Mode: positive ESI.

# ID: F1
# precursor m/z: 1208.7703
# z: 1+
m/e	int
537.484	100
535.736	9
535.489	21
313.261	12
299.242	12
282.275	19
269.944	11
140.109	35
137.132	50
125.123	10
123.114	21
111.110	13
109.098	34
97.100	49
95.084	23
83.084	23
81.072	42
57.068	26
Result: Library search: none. No confident formula. Fragments with one fitting formula: 97.100 C7H13+, 83.084 C6H11+, 57.068 C4H9+. It comes off at 28.6 min.

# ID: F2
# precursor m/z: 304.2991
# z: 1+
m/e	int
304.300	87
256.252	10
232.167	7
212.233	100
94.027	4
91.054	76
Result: Tentative composition C21H38N+. It comes off at 28.6 min.

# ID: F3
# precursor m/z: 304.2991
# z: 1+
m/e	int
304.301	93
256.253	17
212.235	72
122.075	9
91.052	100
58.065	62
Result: Tentative composition C21H38N+. A better scan would help confirm this. It comes off at 28.6 min.
Annotated peaks: 58.065 C3H8N+; 212.235 C14H30N+ (loss of C7H8); 304.301 C21H38N+ precursor

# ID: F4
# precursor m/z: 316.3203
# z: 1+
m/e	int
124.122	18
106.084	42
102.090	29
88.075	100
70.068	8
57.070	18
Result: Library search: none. Tentative formulas, best first: C19H42NO2+ (score 0.60, explains 79%). Under C19H42NO2+: fragments: 106.084 C4H12NO2+, 102.090 C5H12NO+, 88.075 C4H10NO+, 57.070 C4H9+. It comes off at 28.6 min.

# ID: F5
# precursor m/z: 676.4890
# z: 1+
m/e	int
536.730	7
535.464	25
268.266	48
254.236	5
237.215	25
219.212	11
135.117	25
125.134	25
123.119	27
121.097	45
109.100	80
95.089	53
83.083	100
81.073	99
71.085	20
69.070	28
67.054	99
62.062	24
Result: Tentative composition C36H71NO8P+. Much of the strong signal is not assigned to this ion. It comes off at 28.7 min.

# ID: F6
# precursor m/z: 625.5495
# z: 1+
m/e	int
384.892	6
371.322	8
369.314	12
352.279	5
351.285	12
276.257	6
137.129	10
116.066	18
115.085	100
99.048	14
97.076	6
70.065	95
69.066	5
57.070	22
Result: C37H73N2O5+; most likely C37H72N2O5 as [M+H]+. No structure assigned. A better scan would help confirm this. It comes off at 28.7 min.
Annotated peaks: 57.070 C4H9+; 70.065 C4H8N+; 97.076 C5H9N2+; 115.085 C5H11N2O+; 369.314 C21H41N2O3+; 371.322 C21H43N2O3+
Chance of each structure for C37H72N2O5 [M+H]+: Ornithine-containing lipid, CC(C)CCCCCCCCCCCC(=O)OC(CCCCCCCCCCCC(C)C)CC(=O)NC(CCCN)C(=O)O (0.12); 5-amino-2-(9-decanoyloxydocosanoylamino)pentanoic acid, CCCCCCCCCCCCCC(CCCCCCCC(=O)NC(CCCN)C(=O)O)OC(=O)CCCCCCCCC (0.03); CCCCCCCCCCCCCCCC(=O)OC(CCCCCCCC)CCCCCCC(=O)NC(CCCN)C(=O)O (0.03); not listed (0.82)

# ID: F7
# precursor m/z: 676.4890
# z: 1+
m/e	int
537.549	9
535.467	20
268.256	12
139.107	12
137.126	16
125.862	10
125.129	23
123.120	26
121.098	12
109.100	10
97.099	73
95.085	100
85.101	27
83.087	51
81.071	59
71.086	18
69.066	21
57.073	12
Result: Tentative composition C36H71NO8P+. It comes off at 28.7 min.
Annotated peaks: 71.086 C5H11+; 81.071 C6H9+; 83.087 C6H11+; 85.101 C6H13+; 95.085 C7H11+; 109.100 C8H13+; 535.467 C34H63O4+

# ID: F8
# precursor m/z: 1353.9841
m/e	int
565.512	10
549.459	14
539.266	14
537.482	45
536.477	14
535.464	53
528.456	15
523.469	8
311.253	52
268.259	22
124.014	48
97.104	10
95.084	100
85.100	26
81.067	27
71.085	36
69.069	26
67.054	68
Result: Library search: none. No confident formula. Fragments with one fitting formula: 85.100 C6H13+, 71.085 C5H11+, 69.069 C5H9+. It comes off at 28.7 min.

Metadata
Organism: Streptomyces sp.
Instrument: 6530A Q-TOF LC/MS
Study design: Extracts of environmental Streptomyces and Nocardia actinobacterial isolates from Mexico were profiled by LC-MS/MS for natural products discovery. The design is a survey of isolates without treatment groups.
Latitude and longitude as deposited: 26.59 N, 102.03 W
Data set: Mexican Actinobacterial Isolates
Tags: Streptomyces, Nocardia, Natural products
